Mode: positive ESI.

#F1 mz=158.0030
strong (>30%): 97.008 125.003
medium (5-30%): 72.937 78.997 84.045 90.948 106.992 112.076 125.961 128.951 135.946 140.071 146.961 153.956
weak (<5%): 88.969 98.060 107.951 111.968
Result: No formula scored well. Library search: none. RT 0.7 min.

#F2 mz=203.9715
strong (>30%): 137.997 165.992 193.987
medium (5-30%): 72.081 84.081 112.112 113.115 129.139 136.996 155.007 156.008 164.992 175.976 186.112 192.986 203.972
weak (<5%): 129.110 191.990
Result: No formula scored well. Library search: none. RT 0.9 min.

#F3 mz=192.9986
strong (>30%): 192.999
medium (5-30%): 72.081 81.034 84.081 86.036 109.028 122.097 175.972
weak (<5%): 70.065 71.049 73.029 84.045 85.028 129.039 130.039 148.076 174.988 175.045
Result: Losses from the precursor: NH3 to 175.972. No formula scored well. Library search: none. RT 1.1 min.

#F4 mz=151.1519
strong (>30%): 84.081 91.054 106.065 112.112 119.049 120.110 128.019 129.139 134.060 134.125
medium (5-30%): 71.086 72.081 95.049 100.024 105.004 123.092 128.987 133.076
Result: Losses from the precursor: NH3 to 134.125, CH5N to 120.110. No formula scored well. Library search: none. RT 1.7 min.

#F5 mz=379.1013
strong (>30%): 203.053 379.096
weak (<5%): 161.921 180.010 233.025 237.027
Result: Tentative formulas, best first: C18H18F2N2O3P+ (score 0.20, explains 88%). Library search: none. RT 2.1 min.

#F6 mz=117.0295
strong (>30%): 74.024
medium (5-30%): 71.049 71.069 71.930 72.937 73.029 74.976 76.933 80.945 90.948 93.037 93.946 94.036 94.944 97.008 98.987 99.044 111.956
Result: Best ion formula, uncertain: C3H5N2O3+. RT 2.3 min.

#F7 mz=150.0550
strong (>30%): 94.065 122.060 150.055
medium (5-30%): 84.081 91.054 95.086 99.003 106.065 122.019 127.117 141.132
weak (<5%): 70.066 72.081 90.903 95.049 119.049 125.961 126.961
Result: Composition C8H8NO2+; not identified further. This scan alone may not settle the call. RT 2.5 min.
Peak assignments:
  91.054 C7H7+ loss of CHNO2
  94.065 C6H8N+ loss of C2O2
  95.049 C6H7O+ loss of C2HNO
  106.065 C7H8N+ loss of CO2
  122.060 C7H8NO+ loss of CO
  150.055 precursor

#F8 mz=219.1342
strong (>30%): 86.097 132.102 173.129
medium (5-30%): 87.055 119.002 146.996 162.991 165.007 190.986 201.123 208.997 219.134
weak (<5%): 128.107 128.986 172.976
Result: Tentatively Serylleucine, CC(C)CC(NC(=O)C(N)CO)C(=O)O or a related isomer (C9H18N2O4, [M+H]+). Class: Carboxylic acids and derivatives. RT 3.1 min.
Ranked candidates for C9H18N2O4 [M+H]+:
  Serylleucine, CC(C)CC(NC(=O)C(N)CO)C(=O)O: 0.69
  Ser-Ile, CCC(C)C(NC(=O)C(N)CO)C(=O)O: 0.05
  something else: 0.26
Peak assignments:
  86.097 C5H12N+ loss of C4H7NO4
  87.055 C3H7N2O+ loss of C6H12O3
  132.102 C6H14NO2+ loss of C3H5NO2
  173.129 C8H17N2O2+ loss of CH2O2
  201.123 C9H17N2O3+ loss of H2O
  219.134 precursor

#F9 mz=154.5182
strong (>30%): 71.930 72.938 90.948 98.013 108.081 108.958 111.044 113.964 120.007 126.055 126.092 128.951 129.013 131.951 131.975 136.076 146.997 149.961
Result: No formula scored well. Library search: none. RT 3.9 min.

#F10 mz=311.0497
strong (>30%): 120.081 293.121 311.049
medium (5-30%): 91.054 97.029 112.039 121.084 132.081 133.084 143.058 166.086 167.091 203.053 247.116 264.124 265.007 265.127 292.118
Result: Losses from the precursor: C2H6O to 265.007. Small ions: 112.039 C5H6NO2+, 97.029 C5H5O2+, 91.054 C7H7+. No formula scored well. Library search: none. RT 5.3 min.

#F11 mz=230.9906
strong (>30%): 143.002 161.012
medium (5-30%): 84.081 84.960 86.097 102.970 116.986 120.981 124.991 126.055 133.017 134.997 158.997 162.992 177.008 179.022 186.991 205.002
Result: No formula scored well. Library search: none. RT 6.1 min.

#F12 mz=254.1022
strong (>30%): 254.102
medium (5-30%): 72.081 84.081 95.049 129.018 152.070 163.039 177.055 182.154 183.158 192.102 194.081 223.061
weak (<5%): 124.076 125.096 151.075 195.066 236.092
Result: Ion C12H16NO5+, likely [M+H]+ of C12H15NO5; structure open. RT 6.9 min.
Peak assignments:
  72.081 C4H10N+ loss of C8H6O5
  84.081 C5H10N+ loss of C7H6O5
  95.049 C6H7O+ loss of C6H9NO4
  124.076 C7H10NO+ loss of C5H6O4
  125.096 C8H13O+ loss of C4H3NO4
  129.018 C5H5O4+ loss of C7H11NO
  151.075 C9H11O2+ loss of C3H5NO3
  152.070 C8H10NO2+ loss of C4H6O3
  163.039 C9H7O3+ loss of C3H9NO2
  177.055 C10H9O3+ loss of C2H7NO2
  192.102 C11H14NO2+ loss of CH2O3
  194.081 C10H12NO3+ loss of C2H4O2
  195.066 C10H11O4+ loss of C2H5NO
  223.061 C11H11O5+ loss of CH5N
  236.092 C12H14NO4+ loss of H2O
  254.102 precursor

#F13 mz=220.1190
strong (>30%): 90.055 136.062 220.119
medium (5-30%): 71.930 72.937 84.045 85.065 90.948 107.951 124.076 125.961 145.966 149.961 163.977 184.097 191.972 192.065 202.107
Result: [M+H]+ of C10H13N5O; probably Zeatin, CC(=CCNc1nc[nH]c2ncnc1-2)CO or a near isomer. RT 7.0 min.

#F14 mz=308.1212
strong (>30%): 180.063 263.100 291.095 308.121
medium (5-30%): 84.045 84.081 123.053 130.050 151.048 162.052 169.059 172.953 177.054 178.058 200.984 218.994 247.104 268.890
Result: Best ion formula, uncertain: C12H19N3NaO5+. RT 7.2 min.
Peak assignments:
  84.045 C4H6NO+
  84.081 C5H10N+
  123.053 C4H8N2NaO+ loss of C8H11NO4
  130.050 C5H8NO3+ loss of C7H11N2NaO2
  151.048 C5H8N2NaO2+ loss of C7H11NO3
  162.052 C7H9NNaO2+ loss of C5H10N2O3
  169.059 C5H10N2NaO3+ loss of C7H9NO2
  177.054 C10H9O3+ loss of C2H10N3NaO2
  178.058 C6H9N3NaO2+ loss of C6H10O3
  180.063 C7H11NNaO3+ loss of C5H8N2O2
  247.104 C11H16N2NaO3+ loss of CH3NO2
  263.100 C11H16N2NaO4+ loss of CH3NO
  291.095 C12H16N2NaO5+ loss of NH3
  308.121 precursor

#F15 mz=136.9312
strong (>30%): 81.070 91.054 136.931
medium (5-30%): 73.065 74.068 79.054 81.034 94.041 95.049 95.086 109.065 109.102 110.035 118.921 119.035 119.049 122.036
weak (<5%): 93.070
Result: Losses from the precursor: H2O to 118.921. No formula scored well. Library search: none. RT 7.5 min.

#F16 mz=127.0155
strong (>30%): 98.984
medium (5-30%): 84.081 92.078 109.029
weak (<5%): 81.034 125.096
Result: Losses from the precursor: C2H4 to 98.984. No formula scored well. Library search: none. RT 7.7 min.

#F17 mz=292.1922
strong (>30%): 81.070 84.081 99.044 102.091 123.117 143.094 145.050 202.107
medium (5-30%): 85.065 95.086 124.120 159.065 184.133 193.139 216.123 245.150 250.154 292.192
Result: Small ions: 123.117 C9H15+, 102.091 C5H12NO+, 99.044 C5H7O2+, 95.086 C7H11+, 85.065 C5H9O+, 84.081 C5H10N+, 81.070 C6H9+. No formula scored well. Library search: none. RT 7.8 min.

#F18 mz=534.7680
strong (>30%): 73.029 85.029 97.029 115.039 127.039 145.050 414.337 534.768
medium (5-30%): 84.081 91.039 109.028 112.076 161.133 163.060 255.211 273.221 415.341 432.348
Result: Small ions: 161.133 C12H17+, 127.039 C6H7O3+, 115.039 C5H7O3+, 109.028 C6H5O2+, 97.029 C5H5O2+, 91.039 C3H7O3+, 85.029 C4H5O2+, 84.081 C5H10N+, 73.029 C3H5O2+. No formula scored well. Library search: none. RT 8.3 min.

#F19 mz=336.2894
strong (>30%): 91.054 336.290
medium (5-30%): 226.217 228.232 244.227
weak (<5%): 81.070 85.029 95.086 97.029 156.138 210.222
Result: Ion C21H38NO2+, likely [M]+ of C21H38NO2; structure open. Class: Benzene and substituted derivatives. RT 8.5 min.
Ranked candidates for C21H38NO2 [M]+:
  C[N+](C)(CCCCCCCCCCC(O)CO)Cc1ccccc1 (in silico): 0.18
  something else: 0.82
Peak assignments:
  81.070 C6H9+
  91.054 C7H7+
  95.086 C7H11+
  226.217 C14H28NO+ loss of C7H10O
  228.232 C14H30NO+ loss of C7H8O
  244.227 C14H30NO2+ loss of C7H8
  336.290 precursor

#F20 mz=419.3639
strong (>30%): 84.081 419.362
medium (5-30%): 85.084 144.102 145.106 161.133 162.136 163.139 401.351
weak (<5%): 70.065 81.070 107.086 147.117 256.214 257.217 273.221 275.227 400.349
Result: Best ion formula, uncertain: C26H47N2O2+. RT 8.6 min.
Peak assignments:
  70.065 C4H8N+
  81.070 C6H9+
  84.081 C5H10N+
  107.086 C8H11+
  144.102 C7H14NO2+
  147.117 C11H15+
  161.133 C12H17+
  273.221 C19H29O+ loss of C7H18N2O
  419.362 precursor

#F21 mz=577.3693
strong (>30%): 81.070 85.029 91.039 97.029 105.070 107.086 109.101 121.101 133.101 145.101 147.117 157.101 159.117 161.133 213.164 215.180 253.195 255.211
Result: Small ions: 161.133 C12H17+, 159.117 C12H15+, 157.101 C12H13+, 147.117 C11H15+, 145.101 C11H13+, 133.101 C10H13+, 121.101 C9H13+, 109.101 C8H13+, 107.086 C8H11+, 105.070 C8H9+, 97.029 C5H5O2+, 91.039 C3H7O3+, 85.029 C4H5O2+, 81.070 C6H9+. Tentative formulas, best first: C28H53N2O10+ (score 0.28, explains 100%). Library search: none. RT 8.7 min.

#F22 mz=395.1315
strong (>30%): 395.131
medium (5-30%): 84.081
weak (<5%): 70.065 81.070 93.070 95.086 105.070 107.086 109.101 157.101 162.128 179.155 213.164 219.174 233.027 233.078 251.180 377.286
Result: Small ions: 162.128 C11H16N+, 157.101 C12H13+, 109.101 C8H13+, 107.086 C8H11+, 105.070 C8H9+, 95.086 C7H11+, 93.070 C7H9+, 84.081 C5H10N+, 81.070 C6H9+, 70.065 C4H8N+. No formula scored well. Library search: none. RT 8.7 min.

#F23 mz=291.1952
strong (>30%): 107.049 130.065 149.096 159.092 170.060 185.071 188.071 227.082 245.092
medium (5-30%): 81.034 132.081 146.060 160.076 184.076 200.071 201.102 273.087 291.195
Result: Composition C18H27O3+; not identified further. This scan alone may not settle the call. Much of the strong signal is not assigned to this ion. RT 8.9 min.

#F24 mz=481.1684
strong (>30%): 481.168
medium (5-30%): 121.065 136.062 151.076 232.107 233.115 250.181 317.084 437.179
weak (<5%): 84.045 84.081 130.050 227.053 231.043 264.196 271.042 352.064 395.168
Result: Losses from the precursor: CO2 to 437.179, C3H2O3 to 395.168. Small ions: 136.062 C5H6N5+, 130.050 C5H8NO3+, 121.065 C8H9O+, 84.081 C5H10N+, 84.045 C4H6NO+. No formula scored well. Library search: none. RT 9.1 min.

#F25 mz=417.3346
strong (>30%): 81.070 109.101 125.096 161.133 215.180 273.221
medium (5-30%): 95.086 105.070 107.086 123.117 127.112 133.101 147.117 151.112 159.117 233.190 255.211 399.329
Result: Ion C27H45O3+, likely [M+H]+ of C27H44O3; structure open. RT 9.2 min.
Ranked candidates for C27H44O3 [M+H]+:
  CC1CCC2(OC1)OC1CC3C4CCC5CCC(O)CC5(C)C4CCC3(C)C1C2C: 0.09
  CC1=C(CCC(C)CO)OC2CC3C4CCC5CC(O)CCC5(C)C4CCC3(C)C12: 0.04
  CC1CCC2(OC1)OC1CC3C4CCC5CCCCC5(C)C4CCC3(C)C1(O)C2C: 0.04
  Spirostan-23-ol, CC1COC2(OC3CC4C5CCC6CCCCC6(C)C5CCC4(C)C3C2C)C(O)C1: 0.04
  something else: 0.79
Peak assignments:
  81.070 C6H9+
  95.086 C7H11+
  105.070 C8H9+
  107.086 C8H11+
  109.101 C8H13+
  123.117 C9H15+
  125.096 C8H13O+
  127.112 C8H15O+
  133.101 C10H13+
  147.117 C11H15+
  151.112 C10H15O+
  159.117 C12H15+
  161.133 C12H17+
  215.180 C16H23+
  233.190 C16H25O+ loss of C11H20O2
  255.211 C19H27+ loss of C8H18O3
  273.221 C19H29O+ loss of C8H16O2

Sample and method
Organism: Solanum lycopersicum
Mass spectrometer: Q Exactive
Material: Seedling
Extract: methanol-water (1:1)
Time: 24h
Method: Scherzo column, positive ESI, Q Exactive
Project: Tomato Endophyte Positive Mode
Accession: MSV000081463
